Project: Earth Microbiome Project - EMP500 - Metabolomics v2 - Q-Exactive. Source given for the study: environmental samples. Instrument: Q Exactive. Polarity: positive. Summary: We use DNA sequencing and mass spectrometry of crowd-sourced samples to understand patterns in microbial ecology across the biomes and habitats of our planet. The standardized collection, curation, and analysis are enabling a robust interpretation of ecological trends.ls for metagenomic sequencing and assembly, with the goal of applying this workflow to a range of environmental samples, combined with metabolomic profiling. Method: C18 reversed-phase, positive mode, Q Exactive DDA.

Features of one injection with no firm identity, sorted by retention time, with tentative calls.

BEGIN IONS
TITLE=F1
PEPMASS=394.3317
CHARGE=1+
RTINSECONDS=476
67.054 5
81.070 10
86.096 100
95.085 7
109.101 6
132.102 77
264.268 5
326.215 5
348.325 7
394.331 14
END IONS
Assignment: Tentatively the lipid FA 18:2 amide of leucine (C24H43NO3, [M+H]+). (p = 0.63).
Annotated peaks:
  67.054 C5H7+
  81.070 C6H9+
  86.096 C5H12N+
  95.085 C7H11+
  109.101 C8H13+
  132.102 C6H14NO2+
  264.268 C18H34N+ (loss of C6H10O3)
  348.325 C23H42NO+ (loss of CH2O2)
  394.331 C24H44NO3+ (precursor)

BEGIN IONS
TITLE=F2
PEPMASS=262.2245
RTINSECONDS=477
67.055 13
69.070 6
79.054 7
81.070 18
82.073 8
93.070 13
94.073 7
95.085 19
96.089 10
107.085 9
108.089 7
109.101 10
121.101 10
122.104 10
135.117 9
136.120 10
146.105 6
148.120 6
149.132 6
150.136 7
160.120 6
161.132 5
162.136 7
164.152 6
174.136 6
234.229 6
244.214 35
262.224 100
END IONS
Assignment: Ion formula probably C18H29O+. The selected precursor is its M+1 isotope peak.

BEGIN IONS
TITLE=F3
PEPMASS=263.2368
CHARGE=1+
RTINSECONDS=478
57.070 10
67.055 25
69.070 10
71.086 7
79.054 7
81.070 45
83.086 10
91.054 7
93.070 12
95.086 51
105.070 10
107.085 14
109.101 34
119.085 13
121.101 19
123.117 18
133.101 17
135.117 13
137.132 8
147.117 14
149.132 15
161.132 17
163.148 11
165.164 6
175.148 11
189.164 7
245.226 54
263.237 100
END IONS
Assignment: Ion formula C18H31O+; adduct and structure open. Class: Fatty Acyls. (p = 1.00).
Annotated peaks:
  57.070 C4H9+
  67.055 C5H7+ (loss of C13H24O)
  69.070 C5H9+ (loss of C13H22O)
  71.086 C5H11+ (loss of C13H20O)
  79.054 C6H7+ (loss of C12H24O)
  81.070 C6H9+ (loss of C12H22O)
  83.086 C6H11+ (loss of C12H20O)
  91.054 C7H7+ (loss of C11H24O)
  93.070 C7H9+ (loss of C11H22O)
  95.086 C7H11+ (loss of C11H20O)
  105.070 C8H9+ (loss of C10H22O)
  107.085 C8H11+ (loss of C10H20O)
  109.101 C8H13+ (loss of C10H18O)
  119.085 C9H11+ (loss of C9H20O)
  123.117 C9H15+ (loss of C9H16O)
  137.132 C10H17+ (loss of C8H14O)
  149.132 C11H17+ (loss of C7H14O)
  161.132 C12H17+ (loss of C6H14O)
  163.148 C12H19+ (loss of C6H12O)
  165.164 C12H21+ (loss of C6H10O)
  175.148 C13H19+ (loss of C5H12O)
  189.164 C14H21+ (loss of C4H10O)
  245.226 C18H29+ (loss of H2O)
  263.237 C18H31O+ (precursor)

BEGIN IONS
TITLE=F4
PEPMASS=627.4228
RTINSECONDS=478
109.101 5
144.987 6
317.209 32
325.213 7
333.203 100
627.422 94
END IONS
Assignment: Ion formula probably C36H60NaO7+. (p = 0.84).
Annotated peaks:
  109.101 C8H13+
  317.209 C18H30NaO3+
  325.213 C20H30NaO2+
  333.203 C18H30NaO4+
  627.422 C36H60NaO7+ (precursor)

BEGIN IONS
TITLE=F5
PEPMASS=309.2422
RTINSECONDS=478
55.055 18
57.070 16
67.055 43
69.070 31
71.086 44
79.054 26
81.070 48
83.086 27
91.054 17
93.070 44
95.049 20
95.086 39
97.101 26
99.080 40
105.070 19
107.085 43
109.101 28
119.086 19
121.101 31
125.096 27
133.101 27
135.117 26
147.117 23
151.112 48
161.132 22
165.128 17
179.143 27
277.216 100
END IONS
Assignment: Tentatively the lipid FA 18:3;O methyl ester (C19H32O3, [M+H]+). (p = 0.63).
Annotated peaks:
  55.055 C4H7+
  57.070 C4H9+
  67.055 C5H7+
  69.070 C5H9+
  71.086 C5H11+
  79.054 C6H7+
  81.070 C6H9+
  83.086 C6H11+
  91.054 C7H7+
  93.070 C7H9+
  95.049 C6H7O+
  95.086 C7H11+
  97.101 C7H13+
  99.080 C6H11O+
  105.070 C8H9+
  107.085 C8H11+
  109.101 C8H13+
  119.086 C9H11+ (loss of C10H22O3)
  125.096 C8H13O+ (loss of C11H20O2)
  151.112 C10H15O+ (loss of C9H18O2)
  161.132 C12H17+ (loss of C7H16O3)
  165.128 C11H17O+ (loss of C8H16O2)
  179.143 C12H19O+ (loss of C7H14O2)
  277.216 C18H29O2+ (loss of CH4O)

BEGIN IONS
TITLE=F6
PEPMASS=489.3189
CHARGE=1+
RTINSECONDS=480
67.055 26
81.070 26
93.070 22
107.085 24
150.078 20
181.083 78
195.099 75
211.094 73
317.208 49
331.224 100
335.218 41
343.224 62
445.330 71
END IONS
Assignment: Ion formula probably C27H46NaO6+. Another ion of the same compound would help confirm this. (p = 0.50).
Annotated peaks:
  67.055 C5H7+
  81.070 C6H9+
  93.070 C7H9+
  107.085 C8H11+
  181.083 C8H14NaO3+
  195.099 C9H16NaO3+
  211.094 C9H16NaO4+
  317.208 C18H30NaO3+ (loss of C9H16O3)
  331.224 C19H32NaO3+ (loss of C8H14O3)
  335.218 C18H32NaO4+ (loss of C9H14O2)
  343.224 C20H32NaO3+ (loss of C7H14O3)
  445.330 C26H46NaO4+ (loss of CO2)

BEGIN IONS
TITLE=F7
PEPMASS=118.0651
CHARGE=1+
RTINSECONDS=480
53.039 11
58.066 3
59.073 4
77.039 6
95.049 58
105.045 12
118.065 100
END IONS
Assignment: Ion formula probably C8H8N+.

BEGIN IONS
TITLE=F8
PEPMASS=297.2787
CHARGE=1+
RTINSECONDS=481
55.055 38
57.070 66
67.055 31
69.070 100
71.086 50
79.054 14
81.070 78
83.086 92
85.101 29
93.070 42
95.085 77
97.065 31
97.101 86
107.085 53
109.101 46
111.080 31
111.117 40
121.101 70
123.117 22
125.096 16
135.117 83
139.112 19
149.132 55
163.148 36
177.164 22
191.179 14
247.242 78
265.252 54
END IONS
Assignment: Tentatively the lipid FA 18:1 methyl ester (C19H36O2, [M+H]+). (p = 0.65).
Annotated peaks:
  55.055 C4H7+
  57.070 C4H9+
  67.055 C5H7+
  69.070 C5H9+
  71.086 C5H11+
  79.054 C6H7+
  81.070 C6H9+
  83.086 C6H11+
  85.101 C6H13+
  93.070 C7H9+
  95.085 C7H11+
  97.065 C6H9O+
  97.101 C7H13+
  107.085 C8H11+ (loss of C11H26O2)
  109.101 C8H13+ (loss of C11H24O2)
  111.080 C7H11O+ (loss of C12H26O)
  111.117 C8H15+ (loss of C11H22O2)
  123.117 C9H15+ (loss of C10H22O2)
  125.096 C8H13O+ (loss of C11H24O)
  139.112 C9H15O+ (loss of C10H22O)
  149.132 C11H17+ (loss of C8H20O2)
  163.148 C12H19+ (loss of C7H18O2)
  247.242 C18H31+ (loss of CH6O2)
  265.252 C18H33O+ (loss of CH4O)

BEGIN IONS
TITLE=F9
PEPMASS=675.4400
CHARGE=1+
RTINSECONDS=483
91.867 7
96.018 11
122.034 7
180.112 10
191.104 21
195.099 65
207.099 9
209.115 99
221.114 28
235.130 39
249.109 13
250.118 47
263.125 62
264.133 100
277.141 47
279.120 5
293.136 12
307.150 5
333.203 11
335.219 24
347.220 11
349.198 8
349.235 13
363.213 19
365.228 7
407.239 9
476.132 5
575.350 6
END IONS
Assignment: Not annotated.

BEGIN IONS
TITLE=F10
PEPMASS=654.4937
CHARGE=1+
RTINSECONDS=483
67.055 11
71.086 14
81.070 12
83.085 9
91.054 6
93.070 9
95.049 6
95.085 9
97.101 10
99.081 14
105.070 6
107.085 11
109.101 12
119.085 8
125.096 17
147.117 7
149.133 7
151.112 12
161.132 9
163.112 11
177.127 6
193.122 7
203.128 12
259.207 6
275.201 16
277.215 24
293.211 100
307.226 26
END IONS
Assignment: Ion C37H68NO8+, likely [M+NH4]+ of C37H64O8; structure open. (p = 0.89).
Annotated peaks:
  67.055 C5H7+
  71.086 C5H11+
  81.070 C6H9+
  83.085 C6H11+
  91.054 C7H7+
  93.070 C7H9+
  95.049 C6H7O+
  95.085 C7H11+
  97.101 C7H13+
  99.081 C6H11O+
  105.070 C8H9+
  107.085 C8H11+
  109.101 C8H13+
  119.085 C9H11+
  125.096 C8H13O+
  149.133 C11H17+
  151.112 C10H15O+
  161.132 C12H17+
  163.112 C11H15O+
  177.127 C12H17O+
  193.122 C12H17O2+
  203.128 C10H19O4+
  275.201 C18H27O2+
  277.215 C18H29O2+
  293.211 C18H29O3+
  307.226 C19H31O3+

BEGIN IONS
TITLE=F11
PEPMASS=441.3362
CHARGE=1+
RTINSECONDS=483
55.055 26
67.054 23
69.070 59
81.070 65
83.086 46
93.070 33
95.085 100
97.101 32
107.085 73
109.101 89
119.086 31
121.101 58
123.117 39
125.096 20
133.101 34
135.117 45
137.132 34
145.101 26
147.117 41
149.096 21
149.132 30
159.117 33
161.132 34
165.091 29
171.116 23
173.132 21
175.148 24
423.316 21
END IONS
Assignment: Fragments with one fitting formula: 173.132 C13H17+, 171.116 C13H15+, 165.091 C10H13O2+, 161.132 C12H17+, 159.117 C12H15+, 149.132 C11H17+, 149.096 C10H13O+, 145.101 C11H13+, 137.132 C10H17+, 125.096 C8H13O+, 123.117 C9H15+, 119.086 C9H11+, 109.101 C8H13+, 107.085 C8H11+, 97.101 C7H13+, 95.085 C7H11+, 93.070 C7H9+, 83.086 C6H11+, 81.070 C6H9+, 69.070 C5H9+, 67.054 C5H7+, 55.055 C4H7+.

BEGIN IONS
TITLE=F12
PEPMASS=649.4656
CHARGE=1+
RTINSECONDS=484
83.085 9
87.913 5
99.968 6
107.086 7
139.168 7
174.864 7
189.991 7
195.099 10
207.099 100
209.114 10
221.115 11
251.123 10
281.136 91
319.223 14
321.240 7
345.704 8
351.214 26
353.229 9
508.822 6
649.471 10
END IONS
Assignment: Ion C36H66NaO8+, likely [M+Na]+ of C36H66O8; structure open. Class: Fatty Acyls. (p = 0.89).
Structure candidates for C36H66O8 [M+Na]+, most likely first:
  0.10 CCCCCC=CCC(O)C(O)CCCCCCCC(=O)OOOC(=O)CCCCCCCC=CCC(O)CCCCCC (in silico)
  0.90 not listed
Annotated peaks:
  83.085 C6H11+
  107.086 C8H11+
  195.099 C9H16NaO3+
  207.099 C10H16NaO3+
  209.114 C10H18NaO3+
  221.115 C11H18NaO3+
  281.136 C13H22NaO5+
  319.223 C18H32NaO3+
  321.240 C18H34NaO3+
  351.214 C18H32NaO5+
  353.229 C18H34NaO5+
  649.471 C36H66NaO8+ (precursor)

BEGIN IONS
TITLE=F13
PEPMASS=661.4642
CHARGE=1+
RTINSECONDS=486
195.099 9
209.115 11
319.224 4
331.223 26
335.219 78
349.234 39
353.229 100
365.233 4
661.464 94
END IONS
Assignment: Tentative formulas, best first: C37H66NaO8+ (85% of fragment height). Top candidate: [M+Na]+ of C37H66O8. If C37H66NaO8+: fragments: 353.229 C18H34NaO5+, 349.234 C19H34NaO4+, 335.219 C18H32NaO4+, 331.223 C19H32NaO3+, 319.224 C18H32NaO3+, 209.115 C10H18NaO3+, 195.099 C9H16NaO3+.

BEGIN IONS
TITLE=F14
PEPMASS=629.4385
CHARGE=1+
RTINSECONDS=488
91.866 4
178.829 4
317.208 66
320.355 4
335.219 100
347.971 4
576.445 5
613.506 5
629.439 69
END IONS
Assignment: Ion C36H62NaO7+, likely [M+Na]+ of C36H62O7; structure open. Class: Fatty Acyls. This scan alone may not settle the call. (p = 0.82).
Annotated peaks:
  317.208 C18H30NaO3+
  335.219 C18H32NaO4+
  629.439 C36H62NaO7+ (precursor)

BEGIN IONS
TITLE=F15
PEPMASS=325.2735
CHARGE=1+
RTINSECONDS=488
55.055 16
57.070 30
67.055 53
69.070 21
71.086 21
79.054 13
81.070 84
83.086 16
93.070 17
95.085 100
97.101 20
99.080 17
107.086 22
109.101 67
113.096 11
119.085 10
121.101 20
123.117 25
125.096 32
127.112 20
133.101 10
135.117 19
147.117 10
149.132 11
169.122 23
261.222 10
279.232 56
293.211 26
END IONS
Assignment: Ion C20H37O3+, likely [M+H]+ of C20H36O3; structure open. Class: Fatty Acyls. (p = 0.85).
Annotated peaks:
  55.055 C4H7+
  57.070 C4H9+
  67.055 C5H7+
  69.070 C5H9+
  71.086 C5H11+
  79.054 C6H7+
  81.070 C6H9+
  83.086 C6H11+
  93.070 C7H9+
  95.085 C7H11+
  97.101 C7H13+
  99.080 C6H11O+
  107.086 C8H11+
  109.101 C8H13+
  113.096 C7H13O+
  119.085 C9H11+
  123.117 C9H15+
  125.096 C8H13O+
  127.112 C8H15O+ (loss of C12H22O2)
  149.132 C11H17+ (loss of C9H20O3)
  169.122 C10H17O2+ (loss of C10H20O)
  261.222 C18H29O+ (loss of C2H8O2)
  279.232 C18H31O2+ (loss of C2H6O)

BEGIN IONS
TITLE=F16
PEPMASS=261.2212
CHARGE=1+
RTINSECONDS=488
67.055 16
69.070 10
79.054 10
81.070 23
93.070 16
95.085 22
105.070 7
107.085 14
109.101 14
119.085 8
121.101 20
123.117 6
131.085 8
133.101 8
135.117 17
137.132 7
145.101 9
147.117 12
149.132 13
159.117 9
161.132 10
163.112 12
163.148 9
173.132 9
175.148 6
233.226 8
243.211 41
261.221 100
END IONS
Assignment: Tentatively the lipid FA 18:3 (C18H30O2, [M+H-H2O]+). (p = 0.53).
Annotated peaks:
  67.055 C5H7+ (loss of C13H22O)
  69.070 C5H9+ (loss of C13H20O)
  79.054 C6H7+ (loss of C12H22O)
  81.070 C6H9+ (loss of C12H20O)
  93.070 C7H9+ (loss of C11H20O)
  95.085 C7H11+ (loss of C11H18O)
  105.070 C8H9+ (loss of C10H20O)
  107.085 C8H11+ (loss of C10H18O)
  109.101 C8H13+ (loss of C10H16O)
  119.085 C9H11+ (loss of C9H18O)
  123.117 C9H15+ (loss of C9H14O)
  131.085 C10H11+ (loss of C8H18O)
  137.132 C10H17+ (loss of C8H12O)
  145.101 C11H13+ (loss of C7H16O)
  149.132 C11H17+ (loss of C7H12O)
  159.117 C12H15+ (loss of C6H14O)
  161.132 C12H17+ (loss of C6H12O)
  163.112 C11H15O+ (loss of C7H14)
  163.148 C12H19+ (loss of C6H10O)
  173.132 C13H17+ (loss of C5H12O)
  175.148 C13H19+ (loss of C5H10O)
  233.226 C17H29+ (loss of CO)
  243.211 C18H27+ (loss of H2O)
  261.221 C18H29O+ (precursor)

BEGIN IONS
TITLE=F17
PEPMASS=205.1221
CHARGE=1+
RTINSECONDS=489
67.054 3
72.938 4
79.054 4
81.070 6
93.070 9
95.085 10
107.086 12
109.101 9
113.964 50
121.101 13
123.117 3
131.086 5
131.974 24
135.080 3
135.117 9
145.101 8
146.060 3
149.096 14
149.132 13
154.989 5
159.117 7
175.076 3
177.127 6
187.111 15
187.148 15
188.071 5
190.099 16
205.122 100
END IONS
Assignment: Ion C13H17O2+, likely [M+H]+ of C13H16O2; structure open. This scan alone may not settle the call. (p = 0.91).
Structure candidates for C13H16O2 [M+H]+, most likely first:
  0.39 2,5,7,8-tetramethyl-2H-chromen-6-ol, Cc1c(C)c2c(c(C)c1O)C=CC(C)O2
  0.03 2,2,3,5,6-pentamethyl-1-benzofuran-4-one, CC1=C(C)C(=O)C2=C(C)C(C)(C)OC2=C1
  0.58 not listed
Annotated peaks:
  67.054 C5H7+ (loss of C8H10O2)
  79.054 C6H7+ (loss of C7H10O2)
  81.070 C6H9+ (loss of C7H8O2)
  93.070 C7H9+ (loss of C6H8O2)
  95.085 C7H11+ (loss of C6H6O2)
  107.086 C8H11+ (loss of C5H6O2)
  109.101 C8H13+ (loss of C5H4O2)
  123.117 C9H15+ (loss of C4H2O2)
  131.086 C10H11+ (loss of C3H6O2)
  135.080 C9H11O+ (loss of C4H6O)
  145.101 C11H13+ (loss of C2H4O2)
  149.096 C10H13O+ (loss of C3H4O)
  149.132 C11H17+ (loss of C2O2)
  159.117 C12H15+ (loss of CH2O2)
  175.076 C11H11O2+ (loss of C2H6)
  177.127 C12H17O+ (loss of CO)
  187.111 C13H15O+ (loss of H2O)
  190.099 C12H14O2+•
  205.122 C13H17O2+ (precursor)

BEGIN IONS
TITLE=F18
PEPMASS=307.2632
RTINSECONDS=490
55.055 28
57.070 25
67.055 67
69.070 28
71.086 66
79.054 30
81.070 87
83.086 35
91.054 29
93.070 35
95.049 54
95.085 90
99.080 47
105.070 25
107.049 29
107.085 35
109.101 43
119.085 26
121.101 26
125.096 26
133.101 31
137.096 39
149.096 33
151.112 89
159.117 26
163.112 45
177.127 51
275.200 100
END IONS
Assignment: Ion formula C20H35O2+; adduct and structure open. (p = 1.00).
Annotated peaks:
  55.055 C4H7+
  57.070 C4H9+
  67.055 C5H7+
  69.070 C5H9+
  71.086 C5H11+
  79.054 C6H7+
  81.070 C6H9+
  83.086 C6H11+
  91.054 C7H7+
  93.070 C7H9+
  95.049 C6H7O+
  95.085 C7H11+
  99.080 C6H11O+
  105.070 C8H9+
  107.049 C7H7O+
  107.085 C8H11+
  109.101 C8H13+ (loss of C12H22O2)
  119.085 C9H11+ (loss of C11H24O2)
  125.096 C8H13O+ (loss of C12H22O)
  137.096 C9H13O+ (loss of C11H22O)
  149.096 C10H13O+ (loss of C10H22O)
  151.112 C10H15O+ (loss of C10H20O)
  159.117 C12H15+ (loss of C8H20O2)
  163.112 C11H15O+ (loss of C9H20O)
  177.127 C12H17O+ (loss of C8H18O)

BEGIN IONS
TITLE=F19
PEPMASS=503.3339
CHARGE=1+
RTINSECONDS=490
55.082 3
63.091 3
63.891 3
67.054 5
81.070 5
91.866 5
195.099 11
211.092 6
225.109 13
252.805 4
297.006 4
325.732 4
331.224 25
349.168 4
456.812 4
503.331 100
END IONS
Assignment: Fragments with one fitting formula: 81.070 C6H9+, 67.054 C5H7+.
